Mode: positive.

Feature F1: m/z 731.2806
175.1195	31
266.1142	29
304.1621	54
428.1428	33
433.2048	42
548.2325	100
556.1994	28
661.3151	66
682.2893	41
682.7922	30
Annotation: No formula scored well. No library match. It comes off at 3.1 min.

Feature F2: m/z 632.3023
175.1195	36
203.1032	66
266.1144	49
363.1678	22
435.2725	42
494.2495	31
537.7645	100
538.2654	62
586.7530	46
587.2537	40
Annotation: No formula scored well. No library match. It comes off at 3.1 min.

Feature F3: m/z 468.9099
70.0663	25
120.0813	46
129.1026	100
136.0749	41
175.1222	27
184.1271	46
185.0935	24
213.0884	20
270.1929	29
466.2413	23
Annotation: Low-mass fragments fit 120.0813 C8H10N+. Possible markers: 120.0813 (phenylalanine immonium). No formula scored well. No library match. It comes off at 3.2 min.

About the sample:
Source: Homo sapiens
Mass spectrometer: maXis
Sample metadata: extract: methanol; material: saliva; time: time point 6
Dataset: SEED - Saliva Metabolomics
